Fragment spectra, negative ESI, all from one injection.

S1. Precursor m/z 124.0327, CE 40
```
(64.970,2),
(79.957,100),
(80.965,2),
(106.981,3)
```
Reads as inorganic or metal-containing ion. The spectrum may be mixed. RT = 8.6 min

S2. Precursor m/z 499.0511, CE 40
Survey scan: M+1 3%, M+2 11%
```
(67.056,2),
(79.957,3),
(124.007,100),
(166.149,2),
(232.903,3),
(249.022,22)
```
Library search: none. Candidate ion formulas, none certain: C15H19N2O15S- (score 0.22, explains 86%). RT = 8.6 min

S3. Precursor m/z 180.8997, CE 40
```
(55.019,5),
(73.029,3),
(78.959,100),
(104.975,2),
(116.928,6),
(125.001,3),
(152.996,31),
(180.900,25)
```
Reads as inorganic or metal-containing ion. This scan alone may not settle the call. The spectrum may be mixed. RT = 8.6 min

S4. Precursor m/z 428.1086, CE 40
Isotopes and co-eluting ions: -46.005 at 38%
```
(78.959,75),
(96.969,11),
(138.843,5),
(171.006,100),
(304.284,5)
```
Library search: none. Candidate ion formulas, none certain: C11H28NO12P2- (score 0.16, explains 83%). RT = 8.6 min

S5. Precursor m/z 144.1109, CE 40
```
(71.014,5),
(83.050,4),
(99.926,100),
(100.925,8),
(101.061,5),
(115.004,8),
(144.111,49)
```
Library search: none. No confident formula. RT = 8.6 min

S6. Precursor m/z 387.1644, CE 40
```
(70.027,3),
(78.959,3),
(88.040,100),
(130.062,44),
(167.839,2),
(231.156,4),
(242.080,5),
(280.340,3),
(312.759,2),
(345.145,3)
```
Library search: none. Candidate ion formulas, none certain: C12H28N4O8P- (score 0.31, explains 67%). RT = 8.6 min

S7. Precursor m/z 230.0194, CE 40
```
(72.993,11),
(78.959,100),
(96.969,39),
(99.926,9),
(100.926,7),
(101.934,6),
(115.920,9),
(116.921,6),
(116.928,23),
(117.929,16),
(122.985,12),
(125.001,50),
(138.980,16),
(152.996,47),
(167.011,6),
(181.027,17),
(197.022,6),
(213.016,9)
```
Reads as inorganic or metal-containing ion. RT = 8.6 min

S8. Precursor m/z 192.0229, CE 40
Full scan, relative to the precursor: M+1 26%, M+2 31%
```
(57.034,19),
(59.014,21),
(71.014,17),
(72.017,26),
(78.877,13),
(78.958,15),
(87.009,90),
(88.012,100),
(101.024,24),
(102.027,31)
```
The ion is C6H7O7-. What was isolated is the M+1 isotope of that ion. RT = 8.6 min

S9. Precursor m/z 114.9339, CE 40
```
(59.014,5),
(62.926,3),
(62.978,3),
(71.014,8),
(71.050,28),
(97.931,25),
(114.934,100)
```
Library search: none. No confident formula. The spectrum may be mixed. RT = 8.6 min

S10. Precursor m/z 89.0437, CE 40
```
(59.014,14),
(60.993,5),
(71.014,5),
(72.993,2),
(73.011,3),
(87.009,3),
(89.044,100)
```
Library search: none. No confident formula. The spectrum may be mixed. RT = 8.6 min

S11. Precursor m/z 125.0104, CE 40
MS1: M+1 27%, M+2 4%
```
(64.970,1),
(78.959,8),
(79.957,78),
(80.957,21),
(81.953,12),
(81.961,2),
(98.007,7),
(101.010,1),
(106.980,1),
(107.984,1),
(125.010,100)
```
[M-H]- of C2H7NO3S, probably Taurine, NCCS(=O)(=O)O. What was isolated is the M+1 isotope of that ion. RT = 8.7 min

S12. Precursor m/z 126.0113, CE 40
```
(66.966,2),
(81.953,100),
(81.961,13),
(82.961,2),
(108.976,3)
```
Reads as inorganic or metal-containing ion. The spectrum may be mixed. RT = 8.7 min

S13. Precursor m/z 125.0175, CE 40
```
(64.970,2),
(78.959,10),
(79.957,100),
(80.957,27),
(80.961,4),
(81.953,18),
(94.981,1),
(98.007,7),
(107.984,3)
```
Reads as inorganic or metal-containing ion. The spectrum may be mixed. RT = 8.7 min

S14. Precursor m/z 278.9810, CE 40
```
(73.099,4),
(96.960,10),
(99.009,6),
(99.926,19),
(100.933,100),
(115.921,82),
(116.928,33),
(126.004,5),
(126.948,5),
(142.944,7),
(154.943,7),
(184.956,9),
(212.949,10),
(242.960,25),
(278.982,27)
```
Reads as inorganic or metal-containing ion. RT = 8.7 min

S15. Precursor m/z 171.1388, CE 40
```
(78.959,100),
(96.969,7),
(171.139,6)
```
Ion C10H19O2-, likely [M-H]- of C10H20O2; structure open. Some main peaks are unassigned, so the spectrum may be mixed. The spectrum may be mixed. RT = 8.7 min

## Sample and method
MS platform: Thermo Q Exactive HF-X Orbitrap
Run type: pooled QC
Method: data-dependent MS/MS, negative mode
Sample: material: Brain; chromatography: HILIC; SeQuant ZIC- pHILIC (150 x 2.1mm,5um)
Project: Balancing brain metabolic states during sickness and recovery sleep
